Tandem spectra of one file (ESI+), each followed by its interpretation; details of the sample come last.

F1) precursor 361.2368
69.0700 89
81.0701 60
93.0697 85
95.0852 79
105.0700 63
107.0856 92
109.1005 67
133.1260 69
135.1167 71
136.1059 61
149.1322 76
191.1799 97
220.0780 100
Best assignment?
Tentative composition C22H33O4+.
Peak assignments: m/z 69.0700 C5H9+ | m/z 81.0701 C6H9+ | m/z 93.0697 C7H9+ | m/z 95.0852 C7H11+ | m/z 105.0700 C8H9+ | m/z 107.0856 C8H11+ | m/z 109.1005 C8H13+ | m/z 135.1167 C10H15+ | m/z 149.1322 C11H17+ | m/z 191.1799 C14H23+ (C8H10O4 lost)

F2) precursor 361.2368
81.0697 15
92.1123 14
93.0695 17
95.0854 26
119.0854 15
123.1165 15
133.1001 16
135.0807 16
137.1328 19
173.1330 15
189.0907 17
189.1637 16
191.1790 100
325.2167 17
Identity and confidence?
Tentative composition C22H33O4+.
Peak assignments: m/z 81.0697 C6H9+ | m/z 93.0695 C7H9+ | m/z 95.0854 C7H11+ | m/z 119.0854 C9H11+ | m/z 123.1165 C9H15+ | m/z 133.1001 C10H13+ | m/z 135.0807 C9H11O+ | m/z 137.1328 C10H17+ | m/z 173.1330 C13H17+ (C9H16O4 lost) | m/z 189.0907 C12H13O2+ (C10H20O2 lost) | m/z 189.1637 C14H21+ (C8H12O4 lost) | m/z 191.1790 C14H23+ (C8H10O4 lost) | m/z 325.2167 C22H29O2+ (2 H2O lost)
Candidates for C22H32O4 [M+H]+, with the chance of each: C=C1CCC2C(C)(C)CCCC2(C)C1CC(OC(C)=O)C1=CC(=O)OC1 (0.08) | Macrophorin A, C=C1CCC2C(C)(C)CCCC2(C)C1CC12OC1C(O)C(CO)=CC2=O (0.04) | not listed (0.88)

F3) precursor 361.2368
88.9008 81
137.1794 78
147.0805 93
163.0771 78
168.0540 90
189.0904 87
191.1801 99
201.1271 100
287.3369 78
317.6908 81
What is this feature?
Tentative composition C22H33O4+. A better scan would help confirm this. Much of the strong signal is not assigned to this ion.
